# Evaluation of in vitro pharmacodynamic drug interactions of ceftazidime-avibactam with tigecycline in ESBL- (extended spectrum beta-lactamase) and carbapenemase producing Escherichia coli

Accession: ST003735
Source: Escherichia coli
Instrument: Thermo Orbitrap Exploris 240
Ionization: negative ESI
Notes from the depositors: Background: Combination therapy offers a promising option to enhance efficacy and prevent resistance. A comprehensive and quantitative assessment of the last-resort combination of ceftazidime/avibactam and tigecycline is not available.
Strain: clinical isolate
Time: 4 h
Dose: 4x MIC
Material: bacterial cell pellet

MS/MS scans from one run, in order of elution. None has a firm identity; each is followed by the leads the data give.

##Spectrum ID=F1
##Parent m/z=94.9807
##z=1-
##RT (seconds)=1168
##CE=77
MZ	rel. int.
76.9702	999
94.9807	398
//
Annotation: Composition CH3O3S-; not identified further. A better scan would help confirm this. Estimated probability 0.90.
Peaks: m/z 76.9702 CHO2S-; m/z 94.9807 CH3O3S- precursor
Structure candidates for CH4O3S [M-H]-, most likely first: Methanesulfonic acid, CS(=O)(=O)O 0.14; C=S(=O)(O)O 0.03; none of these 0.83

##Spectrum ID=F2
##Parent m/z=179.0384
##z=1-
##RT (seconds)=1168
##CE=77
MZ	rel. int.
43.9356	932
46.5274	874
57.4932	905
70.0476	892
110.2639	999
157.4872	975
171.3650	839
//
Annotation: Best ion formula, uncertain: C6H11O4S-. A better scan would help confirm this. Much of the strong signal is not assigned to this ion.

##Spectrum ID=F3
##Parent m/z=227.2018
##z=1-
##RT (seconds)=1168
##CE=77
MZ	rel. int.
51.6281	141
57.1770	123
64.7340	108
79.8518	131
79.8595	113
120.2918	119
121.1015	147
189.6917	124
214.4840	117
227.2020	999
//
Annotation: Best ion formula, uncertain: C14H27O2-. A better scan would help confirm this. The spectrum may be mixed.

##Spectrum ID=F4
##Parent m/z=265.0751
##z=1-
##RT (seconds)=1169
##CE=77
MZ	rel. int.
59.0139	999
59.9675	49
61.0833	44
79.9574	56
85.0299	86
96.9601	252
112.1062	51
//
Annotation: Composition C10H17O6S-; not identified further. A better scan would help confirm this. Estimated probability 0.90.
Peaks: m/z 59.0139 C2H3O2-; m/z 85.0299 C4H5O2-; m/z 96.9601 HO4S-

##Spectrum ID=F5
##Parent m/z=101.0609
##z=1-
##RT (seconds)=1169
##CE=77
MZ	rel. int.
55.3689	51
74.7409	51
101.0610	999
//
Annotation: Best ion formula, uncertain: C5H9O2-. A better scan would help confirm this.

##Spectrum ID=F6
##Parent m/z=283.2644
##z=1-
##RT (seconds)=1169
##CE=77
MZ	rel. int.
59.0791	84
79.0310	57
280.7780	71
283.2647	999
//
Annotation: Composition C18H35O2-; not identified further.

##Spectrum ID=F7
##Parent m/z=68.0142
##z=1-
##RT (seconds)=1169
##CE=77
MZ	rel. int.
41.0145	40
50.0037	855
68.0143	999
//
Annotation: C3H2NO-; most likely C3H3NO as [M-H]-. No structure assigned. Estimated probability 0.97.
Peaks: m/z 50.0037 C3N-; m/z 68.0143 C3H2NO- precursor

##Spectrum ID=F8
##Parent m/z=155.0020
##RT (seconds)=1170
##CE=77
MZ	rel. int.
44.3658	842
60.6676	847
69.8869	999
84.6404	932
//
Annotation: Best ion formula, uncertain: C3H7O5S-. A better scan would help confirm this.

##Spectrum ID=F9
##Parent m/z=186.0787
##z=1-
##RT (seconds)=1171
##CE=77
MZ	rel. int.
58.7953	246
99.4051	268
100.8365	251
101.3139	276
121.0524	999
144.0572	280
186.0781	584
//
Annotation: C9H8N5-; most likely C9H9N5 as [M-H]-. No structure assigned. Estimated probability 0.88.
Peaks: m/z 121.0524 C5H5N4-; m/z 144.0572 C8H6N3-; m/z 186.0781 C9H8N5- precursor

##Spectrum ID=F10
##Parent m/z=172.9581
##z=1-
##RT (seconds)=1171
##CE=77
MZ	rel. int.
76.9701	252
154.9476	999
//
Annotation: Best ion formula, uncertain: C2H5O5S2-. A better scan would help confirm this. Estimated probability 0.70. The spectrum may be mixed.
Peaks: m/z 76.9701 CHO2S-; m/z 154.9476 C2H3O4S2-

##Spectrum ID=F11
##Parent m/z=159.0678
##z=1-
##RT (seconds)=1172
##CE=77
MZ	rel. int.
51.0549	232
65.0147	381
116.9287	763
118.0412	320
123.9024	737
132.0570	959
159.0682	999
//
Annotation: Best ion formula, uncertain: C8H7N4-. A better scan would help confirm this.

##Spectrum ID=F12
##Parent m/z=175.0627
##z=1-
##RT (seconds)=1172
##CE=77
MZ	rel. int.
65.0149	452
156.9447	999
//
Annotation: Best ion formula, uncertain: C8H7N4O-. A better scan would help confirm this. Much of the strong signal is not assigned to this ion.

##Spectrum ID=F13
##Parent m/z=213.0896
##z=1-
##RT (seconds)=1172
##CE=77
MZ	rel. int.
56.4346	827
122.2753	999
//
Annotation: Best ion formula, uncertain: C10H9N6-. A better scan would help confirm this. Much of the strong signal is not assigned to this ion. The spectrum may be mixed.

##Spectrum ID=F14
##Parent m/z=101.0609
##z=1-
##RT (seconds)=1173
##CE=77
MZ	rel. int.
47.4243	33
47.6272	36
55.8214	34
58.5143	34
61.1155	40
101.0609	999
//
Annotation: Best ion formula, uncertain: C5H9O2-. A better scan would help confirm this.

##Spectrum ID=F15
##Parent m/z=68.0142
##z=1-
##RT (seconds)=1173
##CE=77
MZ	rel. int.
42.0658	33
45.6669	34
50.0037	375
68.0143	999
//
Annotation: C3H2NO-; most likely C3H3NO as [M-H]-. No structure assigned. A better scan would help confirm this. Estimated probability 0.84.
Peaks: m/z 50.0037 C3N-; m/z 68.0143 C3H2NO- precursor

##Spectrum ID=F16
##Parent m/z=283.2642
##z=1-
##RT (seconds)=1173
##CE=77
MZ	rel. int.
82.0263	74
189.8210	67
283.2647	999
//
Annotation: Composition C18H35O2-; not identified further. A better scan would help confirm this.

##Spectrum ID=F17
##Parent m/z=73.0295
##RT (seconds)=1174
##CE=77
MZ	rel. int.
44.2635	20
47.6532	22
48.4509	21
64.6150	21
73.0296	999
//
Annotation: Composition C3H5O2-; not identified further. A better scan would help confirm this.

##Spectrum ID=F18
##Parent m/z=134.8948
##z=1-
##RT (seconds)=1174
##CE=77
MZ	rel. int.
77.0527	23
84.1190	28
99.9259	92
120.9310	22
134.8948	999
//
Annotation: Reads as inorganic or metal-containing ion. A better scan would help confirm this. Estimated probability 0.78. The spectrum may be mixed.

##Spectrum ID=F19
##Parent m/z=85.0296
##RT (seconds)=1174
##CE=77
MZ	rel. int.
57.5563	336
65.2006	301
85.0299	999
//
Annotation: Best ion formula, uncertain: C4H5O2-. A better scan would help confirm this.

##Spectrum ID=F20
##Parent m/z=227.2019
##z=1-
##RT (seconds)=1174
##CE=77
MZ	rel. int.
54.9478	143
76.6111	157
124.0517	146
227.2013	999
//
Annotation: Best ion formula, uncertain: C14H27O2-. A better scan would help confirm this.

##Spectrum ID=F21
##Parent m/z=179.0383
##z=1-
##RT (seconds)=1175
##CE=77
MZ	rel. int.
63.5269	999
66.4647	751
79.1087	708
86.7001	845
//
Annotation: Composition C6H11O4S-; not identified further. A better scan would help confirm this. Much of the strong signal is not assigned to this ion.

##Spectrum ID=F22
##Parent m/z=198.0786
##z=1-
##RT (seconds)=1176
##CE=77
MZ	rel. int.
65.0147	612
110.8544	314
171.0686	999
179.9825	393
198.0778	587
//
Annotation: Best ion formula, uncertain: C10H8N5-. Estimated probability 0.78.
Peaks: m/z 65.0147 C3HN2-; m/z 171.0686 C9H7N4-; m/z 198.0778 C10H8N5- precursor

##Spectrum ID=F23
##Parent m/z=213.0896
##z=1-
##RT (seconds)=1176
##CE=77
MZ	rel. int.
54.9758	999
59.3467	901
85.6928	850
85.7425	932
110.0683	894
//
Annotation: Composition C10H9N6-; not identified further. A better scan would help confirm this. Much of the strong signal is not assigned to this ion.

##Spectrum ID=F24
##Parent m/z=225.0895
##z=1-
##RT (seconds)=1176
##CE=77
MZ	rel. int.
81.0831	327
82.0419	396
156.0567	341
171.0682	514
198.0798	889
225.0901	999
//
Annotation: C11H9N6-; most likely C11H10N6 as [M-H]-. No structure assigned. Estimated probability 0.74.
Peaks: m/z 82.0419 C3H4N3-; m/z 156.0567 C9H6N3-; m/z 171.0682 C9H7N4-; m/z 225.0901 C11H9N6- precursor
Structure candidates for C11H10N6 [M-H]-, most likely first: N#CCc1ccc(NN=C(C#N)C(=N)N)cc1 0.09; 8-(3-aminophenyl)-7H-purin-6-amine, Nc1cccc(-c2nc3ncnc(N)c3[nH]2)c1 0.03; 3-methyl-6-pyridin-4-yl-2H-pyrazolo[3,4-d]pyrimidin-4-amine, Cc1[nH]nc2nc(-c3ccncc3)nc(N)c12 0.03; none of these 0.85

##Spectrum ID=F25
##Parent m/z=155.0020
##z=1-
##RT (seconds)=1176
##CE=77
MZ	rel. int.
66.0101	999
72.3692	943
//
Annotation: Best ion formula, uncertain: C3H7O5S-. A better scan would help confirm this.

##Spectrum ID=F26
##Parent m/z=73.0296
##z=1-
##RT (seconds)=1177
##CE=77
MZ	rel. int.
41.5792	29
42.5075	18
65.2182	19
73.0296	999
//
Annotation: Composition C3H5O2-; not identified further. A better scan would help confirm this.

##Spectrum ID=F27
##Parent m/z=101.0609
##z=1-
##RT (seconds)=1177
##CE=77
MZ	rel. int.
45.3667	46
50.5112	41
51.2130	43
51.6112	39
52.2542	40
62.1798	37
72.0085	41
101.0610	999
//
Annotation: Composition C5H9O2-; not identified further. A better scan would help confirm this.

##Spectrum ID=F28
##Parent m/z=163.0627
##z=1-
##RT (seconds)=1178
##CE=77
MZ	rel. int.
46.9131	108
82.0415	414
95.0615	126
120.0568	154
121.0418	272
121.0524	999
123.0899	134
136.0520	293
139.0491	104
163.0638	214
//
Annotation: C7H7N4O-; most likely C7H8N4O as [M-H]-. No structure assigned. A better scan would help confirm this. Estimated probability 0.86.
Peaks: m/z 82.0415 C3H4N3-; m/z 95.0615 C5H7N2-; m/z 120.0568 C6H6N3-; m/z 121.0418 C6H5N2O-; m/z 121.0524 C5H5N4-; m/z 136.0520 C6H6N3O-; m/z 163.0638 C7H7N4O- precursor
Structure candidates for C7H8N4O [M-H]-, most likely first: 2,5-dimethyl-1H-[1,2,4]triazolo[1,5-a]pyrimidin-7-one, Cc1cc(=O)n2[nH]c(C)nc2n1 0.08; N-(4-cyano-1-methylpyrazol-5-yl)acetamide, CC(=O)Nc1c(C#N)cnn1C 0.04; none of these 0.88

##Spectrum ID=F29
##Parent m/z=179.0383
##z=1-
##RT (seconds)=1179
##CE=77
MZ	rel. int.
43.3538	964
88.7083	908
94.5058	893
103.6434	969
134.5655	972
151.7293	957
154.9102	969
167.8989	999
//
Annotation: Composition C6H11O4S-; not identified further. A better scan would help confirm this. Much of the strong signal is not assigned to this ion.
